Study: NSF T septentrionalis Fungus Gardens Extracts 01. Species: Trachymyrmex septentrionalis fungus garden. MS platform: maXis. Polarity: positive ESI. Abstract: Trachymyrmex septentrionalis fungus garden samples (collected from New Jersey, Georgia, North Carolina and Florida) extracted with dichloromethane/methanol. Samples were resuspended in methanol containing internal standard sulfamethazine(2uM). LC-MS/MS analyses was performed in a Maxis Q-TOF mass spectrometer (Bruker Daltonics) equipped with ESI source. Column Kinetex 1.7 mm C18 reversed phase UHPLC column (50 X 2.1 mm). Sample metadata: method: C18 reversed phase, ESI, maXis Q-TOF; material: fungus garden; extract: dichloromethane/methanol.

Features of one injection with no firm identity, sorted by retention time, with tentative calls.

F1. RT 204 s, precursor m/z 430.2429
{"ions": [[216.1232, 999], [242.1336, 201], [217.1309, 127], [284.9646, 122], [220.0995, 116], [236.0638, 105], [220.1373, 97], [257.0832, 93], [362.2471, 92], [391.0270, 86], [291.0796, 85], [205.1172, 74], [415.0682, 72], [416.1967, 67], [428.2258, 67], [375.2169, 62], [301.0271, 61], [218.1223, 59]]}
Ion formula probably C21H36NO8+. A better scan would help confirm this. (p = 0.80)

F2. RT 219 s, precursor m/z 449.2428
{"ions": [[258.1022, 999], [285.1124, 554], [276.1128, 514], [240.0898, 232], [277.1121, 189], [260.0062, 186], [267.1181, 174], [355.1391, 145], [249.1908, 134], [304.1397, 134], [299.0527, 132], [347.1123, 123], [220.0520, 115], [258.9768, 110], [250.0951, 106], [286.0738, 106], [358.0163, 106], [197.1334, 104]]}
Ion formula probably C27H33N2O4+.

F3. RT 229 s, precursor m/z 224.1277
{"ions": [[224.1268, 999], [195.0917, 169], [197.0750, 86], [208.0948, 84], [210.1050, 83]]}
Ion formula C12H18NO3+; adduct and structure open. A better scan would help confirm this.

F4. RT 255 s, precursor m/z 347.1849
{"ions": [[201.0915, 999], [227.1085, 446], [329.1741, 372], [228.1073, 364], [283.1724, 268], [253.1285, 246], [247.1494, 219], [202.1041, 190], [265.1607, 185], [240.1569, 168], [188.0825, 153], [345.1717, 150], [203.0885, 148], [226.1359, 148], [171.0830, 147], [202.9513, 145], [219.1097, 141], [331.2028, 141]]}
Ion formula C20H27O5+; adduct and structure open.

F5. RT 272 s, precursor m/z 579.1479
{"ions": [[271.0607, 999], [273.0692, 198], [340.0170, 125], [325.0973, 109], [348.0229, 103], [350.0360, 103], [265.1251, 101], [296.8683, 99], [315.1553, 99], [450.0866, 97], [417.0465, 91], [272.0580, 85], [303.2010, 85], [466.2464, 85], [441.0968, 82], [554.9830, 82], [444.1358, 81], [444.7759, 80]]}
Ion formula probably C30H27O12+. (p = 0.81)

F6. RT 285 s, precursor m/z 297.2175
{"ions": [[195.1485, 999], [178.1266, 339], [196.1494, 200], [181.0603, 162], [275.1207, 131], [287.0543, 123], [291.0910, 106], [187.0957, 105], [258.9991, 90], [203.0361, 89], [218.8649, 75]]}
Ion formula probably C16H29N2O3+. A better scan would help confirm this. Much of the strong signal is not assigned to this ion.

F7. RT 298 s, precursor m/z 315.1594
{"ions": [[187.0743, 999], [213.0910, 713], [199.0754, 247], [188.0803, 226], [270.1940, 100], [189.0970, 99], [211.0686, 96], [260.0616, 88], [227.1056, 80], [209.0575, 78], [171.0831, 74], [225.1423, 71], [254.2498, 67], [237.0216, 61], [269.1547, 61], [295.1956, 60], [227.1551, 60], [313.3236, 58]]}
Tentatively CC(=O)c1ccc2c(c1)C(=O)CC1C(C)(C(=O)O)CCCC21C (C19H22O4, [M+H]+). (p = 0.54).
Structure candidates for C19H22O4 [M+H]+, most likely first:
  CC(=O)c1ccc2c(c1)C(=O)CC1C(C)(C(=O)O)CCCC21C 54%
  other 46%

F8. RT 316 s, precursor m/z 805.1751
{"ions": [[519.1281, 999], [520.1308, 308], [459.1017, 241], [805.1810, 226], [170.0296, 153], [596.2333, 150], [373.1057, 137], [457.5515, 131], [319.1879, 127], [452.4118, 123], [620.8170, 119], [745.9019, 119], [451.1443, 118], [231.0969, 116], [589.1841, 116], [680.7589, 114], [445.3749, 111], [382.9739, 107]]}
Ion formula probably C41H34NaO16+. A better scan would help confirm this. (p = 0.74)
